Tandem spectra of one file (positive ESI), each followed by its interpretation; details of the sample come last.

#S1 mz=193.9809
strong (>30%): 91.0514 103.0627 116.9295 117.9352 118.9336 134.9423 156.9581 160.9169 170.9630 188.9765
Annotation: Likely inorganic or metal-containing ion. Elutes at 2.4 min.

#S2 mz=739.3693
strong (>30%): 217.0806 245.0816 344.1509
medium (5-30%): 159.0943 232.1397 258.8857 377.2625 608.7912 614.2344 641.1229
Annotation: No confident match or formula. Elutes at 4.9 min.

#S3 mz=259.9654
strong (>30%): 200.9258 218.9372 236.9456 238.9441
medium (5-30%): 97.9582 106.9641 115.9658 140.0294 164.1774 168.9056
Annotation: Likely inorganic or metal-containing ion. Elutes at 4.6 min.

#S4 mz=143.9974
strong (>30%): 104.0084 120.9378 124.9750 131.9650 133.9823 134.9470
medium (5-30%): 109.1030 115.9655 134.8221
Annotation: Likely inorganic or metal-containing ion. Elutes at 4.5 min.

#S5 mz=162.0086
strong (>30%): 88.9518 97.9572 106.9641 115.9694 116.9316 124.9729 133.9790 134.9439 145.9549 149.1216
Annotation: Likely inorganic or metal-containing ion. Elutes at 2.6 min.

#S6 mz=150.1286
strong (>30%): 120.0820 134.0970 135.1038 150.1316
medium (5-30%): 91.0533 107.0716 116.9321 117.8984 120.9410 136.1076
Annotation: Ion formula probably C10H16N+. The call may need more than this one scan. Elutes at 3.8 min.

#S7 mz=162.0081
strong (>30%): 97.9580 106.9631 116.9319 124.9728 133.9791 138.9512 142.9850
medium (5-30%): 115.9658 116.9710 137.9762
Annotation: Likely inorganic or metal-containing ion. Elutes at 2.4 min.

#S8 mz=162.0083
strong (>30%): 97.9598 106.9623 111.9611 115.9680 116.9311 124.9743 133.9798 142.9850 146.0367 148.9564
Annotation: Likely inorganic or metal-containing ion. Elutes at 2.5 min.

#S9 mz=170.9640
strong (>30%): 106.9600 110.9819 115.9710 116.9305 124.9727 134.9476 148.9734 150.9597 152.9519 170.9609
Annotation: Likely inorganic or metal-containing ion. Elutes at 4.7 min.

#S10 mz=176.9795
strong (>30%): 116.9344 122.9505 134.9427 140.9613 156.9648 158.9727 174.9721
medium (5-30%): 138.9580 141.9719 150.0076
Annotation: Likely inorganic or metal-containing ion. Elutes at 2.5 min.

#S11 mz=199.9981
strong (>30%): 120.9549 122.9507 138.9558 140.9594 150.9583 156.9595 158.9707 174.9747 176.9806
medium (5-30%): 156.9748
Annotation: Likely inorganic or metal-containing ion. Elutes at 4.4 min.

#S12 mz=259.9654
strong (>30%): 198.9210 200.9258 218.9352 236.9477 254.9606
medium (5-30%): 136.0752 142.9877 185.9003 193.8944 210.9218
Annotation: Likely inorganic or metal-containing ion. Elutes at 4.5 min.

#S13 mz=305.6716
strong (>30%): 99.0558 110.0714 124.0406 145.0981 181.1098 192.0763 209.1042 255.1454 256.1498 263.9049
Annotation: No annotation. Elutes at 2.6 min.

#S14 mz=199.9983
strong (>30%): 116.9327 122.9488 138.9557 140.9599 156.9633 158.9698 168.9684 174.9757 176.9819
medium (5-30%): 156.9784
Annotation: Likely inorganic or metal-containing ion. Elutes at 4.5 min.

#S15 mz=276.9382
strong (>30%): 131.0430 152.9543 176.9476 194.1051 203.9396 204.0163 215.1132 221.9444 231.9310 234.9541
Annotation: Likely inorganic or metal-containing ion. Elutes at 4.7 min.

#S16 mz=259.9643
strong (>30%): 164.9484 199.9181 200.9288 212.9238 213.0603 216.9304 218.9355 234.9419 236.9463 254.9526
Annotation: Likely inorganic or metal-containing ion. Elutes at 4.7 min.

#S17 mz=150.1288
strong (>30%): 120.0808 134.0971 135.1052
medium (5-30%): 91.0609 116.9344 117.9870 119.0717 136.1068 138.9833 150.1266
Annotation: Tentative formulas, best first: C10H16N+ 0.45. Elutes at 3.8 min.

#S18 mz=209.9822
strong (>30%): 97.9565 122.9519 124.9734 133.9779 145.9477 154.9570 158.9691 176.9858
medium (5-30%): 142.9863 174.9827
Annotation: Likely inorganic or metal-containing ion. Elutes at 4.8 min.

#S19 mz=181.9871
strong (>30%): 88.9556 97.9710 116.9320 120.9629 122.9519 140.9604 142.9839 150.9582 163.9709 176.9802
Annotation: Likely inorganic or metal-containing ion. Elutes at 4.7 min.

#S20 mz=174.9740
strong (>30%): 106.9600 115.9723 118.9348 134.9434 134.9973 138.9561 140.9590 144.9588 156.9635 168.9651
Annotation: Likely inorganic or metal-containing ion. Elutes at 4.5 min.

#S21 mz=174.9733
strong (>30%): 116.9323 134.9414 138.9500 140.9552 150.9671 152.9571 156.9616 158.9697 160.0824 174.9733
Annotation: Likely inorganic or metal-containing ion. Elutes at 4.6 min.

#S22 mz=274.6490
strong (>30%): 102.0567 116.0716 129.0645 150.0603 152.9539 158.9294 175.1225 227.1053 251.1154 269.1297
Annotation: No confident match or formula. Elutes at 2.5 min.

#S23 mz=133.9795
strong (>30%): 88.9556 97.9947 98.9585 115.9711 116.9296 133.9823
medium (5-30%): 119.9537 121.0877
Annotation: Likely inorganic or metal-containing ion. Elutes at 3.5 min.

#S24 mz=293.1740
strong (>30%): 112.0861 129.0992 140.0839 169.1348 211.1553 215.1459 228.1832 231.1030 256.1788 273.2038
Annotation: No annotation. Elutes at 2.7 min.

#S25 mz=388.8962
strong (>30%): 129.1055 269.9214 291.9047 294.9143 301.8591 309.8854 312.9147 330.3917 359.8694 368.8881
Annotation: Likely inorganic or metal-containing ion. Elutes at 2.5 min.

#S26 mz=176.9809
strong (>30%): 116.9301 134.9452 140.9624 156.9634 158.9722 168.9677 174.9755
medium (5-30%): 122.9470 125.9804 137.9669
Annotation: Likely inorganic or metal-containing ion. Elutes at 2.5 min.

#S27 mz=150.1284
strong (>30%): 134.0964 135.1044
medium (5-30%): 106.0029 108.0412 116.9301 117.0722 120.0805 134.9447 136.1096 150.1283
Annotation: Ion formula probably C10H16N+. The call may need more than this one scan. Elutes at 4.4 min.
Fragment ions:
  120.0805 C8H10N+ (loss of C2H6)
  134.0964 C9H12N+ (loss of CH4)
  135.1044 C9H13N+•
  150.1283 C10H16N+ (precursor)

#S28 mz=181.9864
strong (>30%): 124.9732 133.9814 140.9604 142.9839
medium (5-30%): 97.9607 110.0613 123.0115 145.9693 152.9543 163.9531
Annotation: Likely inorganic or metal-containing ion. Elutes at 4.6 min.

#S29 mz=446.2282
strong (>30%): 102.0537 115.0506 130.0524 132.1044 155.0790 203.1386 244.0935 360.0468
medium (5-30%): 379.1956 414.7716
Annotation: Unknown. Elutes at 2.6 min.

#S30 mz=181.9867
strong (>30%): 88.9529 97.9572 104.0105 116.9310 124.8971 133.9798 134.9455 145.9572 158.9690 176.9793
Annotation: Likely inorganic or metal-containing ion. Elutes at 4.6 min.

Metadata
Species: Homo sapiens
Acquired on: maXis
Preparation in this study: Mucus samples analysed by UPLC-MS/MS on a maXis QTOF instrument.
Sample: material: sinus mucus
Study: CF sinusitis samples
